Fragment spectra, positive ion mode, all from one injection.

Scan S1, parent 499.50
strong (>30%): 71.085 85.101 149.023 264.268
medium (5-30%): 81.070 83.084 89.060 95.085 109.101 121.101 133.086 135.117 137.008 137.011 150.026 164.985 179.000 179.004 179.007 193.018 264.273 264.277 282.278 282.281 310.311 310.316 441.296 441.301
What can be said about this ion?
Small ions: 149.023 C8H5O3+, 135.117 C10H15+, 109.101 C8H13+, 89.060 C4H9O2+, 85.101 C6H13+, 81.070 C6H9+. Possible markers: 149.023 (phthalate), 89.060 (polyethylene glycol unit). RT = 851 s

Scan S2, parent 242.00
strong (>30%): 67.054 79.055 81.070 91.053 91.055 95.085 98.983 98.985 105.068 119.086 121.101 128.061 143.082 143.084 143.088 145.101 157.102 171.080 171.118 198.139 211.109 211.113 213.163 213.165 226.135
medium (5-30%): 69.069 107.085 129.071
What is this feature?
Not annotated. RT = 851 s

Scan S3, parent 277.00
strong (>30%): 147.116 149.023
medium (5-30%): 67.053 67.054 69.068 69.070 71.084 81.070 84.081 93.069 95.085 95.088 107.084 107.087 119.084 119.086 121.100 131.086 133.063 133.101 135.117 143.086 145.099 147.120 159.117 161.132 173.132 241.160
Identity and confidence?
Small ions: 149.023 C8H5O3+, 69.070 C5H9+, 67.054 C5H7+. Possible markers: 149.023 (phthalate). RT = 851 s

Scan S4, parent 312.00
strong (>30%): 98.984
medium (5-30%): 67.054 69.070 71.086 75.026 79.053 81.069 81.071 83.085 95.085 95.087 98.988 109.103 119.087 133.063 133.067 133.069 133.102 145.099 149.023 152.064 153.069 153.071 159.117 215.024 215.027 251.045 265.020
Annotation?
Small ions: 149.023 C8H5O3+, 83.085 C6H11+, 71.086 C5H11+, 69.070 C5H9+. RT = 851 s

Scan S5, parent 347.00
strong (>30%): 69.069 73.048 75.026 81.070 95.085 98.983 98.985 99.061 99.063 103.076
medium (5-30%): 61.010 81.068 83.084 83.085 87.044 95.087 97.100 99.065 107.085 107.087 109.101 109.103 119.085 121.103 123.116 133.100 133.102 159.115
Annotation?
Small ions: 109.101 C8H13+, 107.085 C8H11+, 83.085 C6H11+, 81.070 C6H9+. RT = 851 s

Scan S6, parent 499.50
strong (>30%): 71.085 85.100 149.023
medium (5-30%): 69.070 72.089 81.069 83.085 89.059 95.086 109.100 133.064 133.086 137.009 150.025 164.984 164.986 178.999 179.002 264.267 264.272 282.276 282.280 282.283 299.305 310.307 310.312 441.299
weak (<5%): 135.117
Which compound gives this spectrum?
Small ions: 149.023 C8H5O3+, 95.086 C7H11+, 83.085 C6H11+, 69.070 C5H9+. Possible markers: 149.023 (phthalate). RT = 851 s

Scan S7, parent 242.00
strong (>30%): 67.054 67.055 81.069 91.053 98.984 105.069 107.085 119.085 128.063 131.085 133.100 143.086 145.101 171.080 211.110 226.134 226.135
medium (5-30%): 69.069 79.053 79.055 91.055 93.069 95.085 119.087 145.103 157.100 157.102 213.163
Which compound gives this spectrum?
Unknown. RT = 852 s

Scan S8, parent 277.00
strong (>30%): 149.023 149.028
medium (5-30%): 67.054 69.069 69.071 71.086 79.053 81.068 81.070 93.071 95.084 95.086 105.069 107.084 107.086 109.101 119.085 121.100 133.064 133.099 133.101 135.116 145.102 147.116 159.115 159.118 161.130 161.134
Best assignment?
Small ions: 71.086 C5H11+. RT = 852 s

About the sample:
Study organism: Water
Sample: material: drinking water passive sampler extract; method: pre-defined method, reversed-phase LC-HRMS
